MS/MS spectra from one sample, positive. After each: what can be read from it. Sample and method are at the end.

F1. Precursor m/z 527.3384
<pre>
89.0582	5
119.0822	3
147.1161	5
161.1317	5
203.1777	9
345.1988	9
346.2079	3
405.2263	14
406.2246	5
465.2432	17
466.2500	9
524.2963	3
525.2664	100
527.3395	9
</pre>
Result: Small ions: 161.1317 C12H17+, 147.1161 C11H15+. Eluted at 5.8 min.

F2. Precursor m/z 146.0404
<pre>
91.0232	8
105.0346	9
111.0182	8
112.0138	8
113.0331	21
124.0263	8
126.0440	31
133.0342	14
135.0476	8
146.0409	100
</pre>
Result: Unassigned. Eluted at 1.9 min.

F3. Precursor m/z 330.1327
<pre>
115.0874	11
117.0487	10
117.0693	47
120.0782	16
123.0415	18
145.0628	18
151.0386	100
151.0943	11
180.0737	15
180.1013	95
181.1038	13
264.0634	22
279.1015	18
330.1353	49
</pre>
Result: C18H20NO5+; most likely C18H19NO5 as [M+H]+. No structure assigned. Confidence 0.82. Eluted at 2.3 min.
Peaks: 117.0693 C9H9+ | 151.0386 C8H7O3+ | 180.1013 C10H14NO2+ | 264.0634 C16H10NO3+ (C2H10O2 lost) | 330.1353 C18H20NO5+ (precursor)

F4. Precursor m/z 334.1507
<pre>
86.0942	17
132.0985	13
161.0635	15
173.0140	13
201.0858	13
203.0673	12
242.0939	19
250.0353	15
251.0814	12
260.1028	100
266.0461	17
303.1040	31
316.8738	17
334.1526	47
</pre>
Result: Not annotated. Eluted at 2.0 min.

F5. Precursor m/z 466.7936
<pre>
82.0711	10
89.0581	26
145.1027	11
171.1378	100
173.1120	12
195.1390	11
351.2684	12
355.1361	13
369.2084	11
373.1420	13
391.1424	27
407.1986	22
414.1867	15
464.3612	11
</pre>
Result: Small ions: 171.1378 C10H19O2+, 89.0581 C4H9O2+. Commonly read as 89.0581 (polyethylene glycol unit), though other structures fit. Eluted at 5.1 min.

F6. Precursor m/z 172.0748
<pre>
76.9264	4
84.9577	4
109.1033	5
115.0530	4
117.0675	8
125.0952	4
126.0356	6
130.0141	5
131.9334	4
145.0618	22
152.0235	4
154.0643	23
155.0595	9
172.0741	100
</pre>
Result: C11H10NO+; most likely C11H9NO as [M+H]+. No structure assigned. Eluted at 2.5 min.

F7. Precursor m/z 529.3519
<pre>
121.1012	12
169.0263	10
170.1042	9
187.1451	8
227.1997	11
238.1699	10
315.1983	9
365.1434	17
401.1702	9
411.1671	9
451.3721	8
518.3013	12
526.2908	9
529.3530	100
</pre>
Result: Tentative composition C32H49O6+. Eluted at 5.6 min.

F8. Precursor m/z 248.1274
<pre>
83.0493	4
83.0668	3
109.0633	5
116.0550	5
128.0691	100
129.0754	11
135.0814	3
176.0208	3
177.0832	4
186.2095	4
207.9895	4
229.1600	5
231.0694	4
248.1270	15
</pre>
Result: Tentative composition C14H18NO3+. Confidence 0.79. Eluted at 2.6 min.
Peaks: 109.0633 C7H9O+ | 128.0691 C6H10NO2+ | 248.1270 C14H18NO3+ (precursor)

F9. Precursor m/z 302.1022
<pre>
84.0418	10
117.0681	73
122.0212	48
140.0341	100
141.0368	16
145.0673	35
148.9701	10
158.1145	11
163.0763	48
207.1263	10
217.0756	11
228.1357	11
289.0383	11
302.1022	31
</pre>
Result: Tentative composition C16H16NO5+. Confidence 0.58. Eluted at 2.1 min.
Peaks: 117.0681 C9H9+ | 140.0341 C6H6NO3+ | 302.1022 C16H16NO5+ (precursor)

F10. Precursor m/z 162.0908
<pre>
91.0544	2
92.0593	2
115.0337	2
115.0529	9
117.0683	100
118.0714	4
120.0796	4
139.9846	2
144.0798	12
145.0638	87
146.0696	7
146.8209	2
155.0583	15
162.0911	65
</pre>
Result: C10H12NO+; most likely C10H11NO as [M+H]+. No structure assigned. Confidence 0.89. Eluted at 1.0 min.
Structure candidates for C10H11NO [M+H]+, most likely first: 4-phenylpyrrolidin-2-one, O=C1CC(c2ccccc2)CN1: 0.05 | 4-phenylbut-3-enamide, NC(=O)CC=Cc1ccccc1: 0.04 | 5-phenylpyrrolidin-2-one, O=C1CCC(c2ccccc2)N1: 0.03 | 3-(2-methylphenyl)prop-2-enamide, Cc1ccccc1C=CC(N)=O: 0.03 | other: 0.85
Peaks: 115.0529 C9H7+ (CH5NO lost) | 117.0683 C9H9+ (CH3NO lost) | 144.0798 C10H10N+ (H2O lost) | 145.0638 C10H9O+ (NH3 lost) | 162.0911 C10H12NO+ (precursor)

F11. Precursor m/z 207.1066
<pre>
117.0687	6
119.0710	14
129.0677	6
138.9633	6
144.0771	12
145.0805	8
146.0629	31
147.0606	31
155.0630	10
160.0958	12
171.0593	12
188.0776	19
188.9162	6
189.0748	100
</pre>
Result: Unknown. Eluted at 1.7 min.

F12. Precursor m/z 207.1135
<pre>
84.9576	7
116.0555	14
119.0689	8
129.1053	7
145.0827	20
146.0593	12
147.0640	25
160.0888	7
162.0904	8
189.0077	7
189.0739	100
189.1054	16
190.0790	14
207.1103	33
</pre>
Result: Not annotated. Eluted at 1.7 min.

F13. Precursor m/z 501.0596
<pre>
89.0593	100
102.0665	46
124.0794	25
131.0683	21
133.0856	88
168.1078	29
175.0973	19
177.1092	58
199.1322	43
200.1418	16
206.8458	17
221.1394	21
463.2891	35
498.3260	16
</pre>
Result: Small ions: 133.0856 C6H13O3+, 89.0593 C4H9O2+. Commonly read as 133.0856 (polyethylene glycol unit), 89.0593 (polyethylene glycol unit), though other structures fit. Eluted at 4.0 min.

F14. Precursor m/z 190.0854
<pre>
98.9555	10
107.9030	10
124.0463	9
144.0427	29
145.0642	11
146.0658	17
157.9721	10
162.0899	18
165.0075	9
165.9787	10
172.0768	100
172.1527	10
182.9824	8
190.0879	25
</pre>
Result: Tentative composition C11H12NO2+. Eluted at 2.5 min.

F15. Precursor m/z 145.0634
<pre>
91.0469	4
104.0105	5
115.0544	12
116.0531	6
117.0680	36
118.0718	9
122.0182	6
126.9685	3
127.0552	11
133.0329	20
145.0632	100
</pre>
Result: Tentative composition C10H9O+. This scan alone may not settle the call. Eluted at 0.9 min.

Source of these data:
Organism: Homo sapiens
Mass spectrometer: maXis
Study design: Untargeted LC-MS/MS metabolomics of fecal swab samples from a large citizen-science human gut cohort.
Material: feces
Extract: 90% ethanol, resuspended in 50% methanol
Clinical group: unhealthy (not otherwise specified)
Title: AmericanGut3K dataset
Tags: Fecal
MassIVE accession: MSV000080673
